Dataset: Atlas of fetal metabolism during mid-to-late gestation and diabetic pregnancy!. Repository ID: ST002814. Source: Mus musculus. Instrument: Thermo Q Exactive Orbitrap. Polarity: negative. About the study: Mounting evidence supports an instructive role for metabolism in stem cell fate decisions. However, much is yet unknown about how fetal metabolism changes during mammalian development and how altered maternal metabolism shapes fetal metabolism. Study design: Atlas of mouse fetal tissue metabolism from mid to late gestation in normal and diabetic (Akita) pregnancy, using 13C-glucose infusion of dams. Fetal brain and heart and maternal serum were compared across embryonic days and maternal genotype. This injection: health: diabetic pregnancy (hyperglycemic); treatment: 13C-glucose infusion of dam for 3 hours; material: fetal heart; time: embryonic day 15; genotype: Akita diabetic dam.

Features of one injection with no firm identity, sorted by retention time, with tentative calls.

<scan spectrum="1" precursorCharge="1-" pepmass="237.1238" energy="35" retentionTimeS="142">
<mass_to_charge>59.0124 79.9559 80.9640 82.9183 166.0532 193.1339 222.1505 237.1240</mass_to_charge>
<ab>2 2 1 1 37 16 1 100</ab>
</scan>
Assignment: Tentative composition C12H17N2O3-. This scan alone may not settle the call.

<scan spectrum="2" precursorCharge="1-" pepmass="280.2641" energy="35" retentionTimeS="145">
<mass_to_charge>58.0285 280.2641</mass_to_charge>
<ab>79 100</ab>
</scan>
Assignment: Tentative composition C18H34NO-.

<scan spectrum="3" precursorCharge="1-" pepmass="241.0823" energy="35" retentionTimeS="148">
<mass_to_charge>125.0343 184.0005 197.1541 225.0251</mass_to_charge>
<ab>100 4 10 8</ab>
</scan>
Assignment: [M-H]- of C10H14N2O5, probably Thymidine, Cc1cn(C2CC(O)C(CO)O2)c(=O)[nH]c1=O. Class: Pyrimidine nucleosides. (p = 0.74).
Possible structures for C10H14N2O5 [M-H]- (probability): Thymidine, Cc1cn(C2CC(O)C(CO)O2)c(=O)[nH]c1=O 0.74; not listed 0.26

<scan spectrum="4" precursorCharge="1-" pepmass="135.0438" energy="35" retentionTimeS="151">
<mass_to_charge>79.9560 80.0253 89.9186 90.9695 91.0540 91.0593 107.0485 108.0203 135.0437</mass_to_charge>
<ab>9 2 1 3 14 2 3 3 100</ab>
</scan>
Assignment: Losses from the precursor: CO to 107.0485, CO2 to 91.0540. Fragments with one fitting formula: 108.0203 C4H2N3O-, 80.0253 C3H2N3-.

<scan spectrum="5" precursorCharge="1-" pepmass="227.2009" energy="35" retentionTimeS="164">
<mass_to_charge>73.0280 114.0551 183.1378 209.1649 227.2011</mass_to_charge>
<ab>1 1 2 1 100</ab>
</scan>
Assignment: Tentative composition C14H27O2-. This scan alone may not settle the call.

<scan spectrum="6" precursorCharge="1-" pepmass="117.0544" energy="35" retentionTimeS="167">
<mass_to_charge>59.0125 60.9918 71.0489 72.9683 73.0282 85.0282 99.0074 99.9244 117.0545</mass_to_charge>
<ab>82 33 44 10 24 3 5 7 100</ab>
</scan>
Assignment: Losses from the precursor: CH2O2 to 71.0489, C4H8 to 60.9918.

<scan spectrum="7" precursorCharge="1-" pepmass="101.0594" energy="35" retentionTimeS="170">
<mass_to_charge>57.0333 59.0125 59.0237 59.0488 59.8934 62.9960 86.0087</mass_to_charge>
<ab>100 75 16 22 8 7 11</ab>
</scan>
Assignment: Losses from the precursor: C2H2O to 59.0488, C3H6 to 59.0125.

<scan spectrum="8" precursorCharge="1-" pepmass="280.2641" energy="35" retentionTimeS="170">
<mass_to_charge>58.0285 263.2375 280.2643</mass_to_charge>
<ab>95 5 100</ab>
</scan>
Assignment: Tentative composition C18H34NO-.
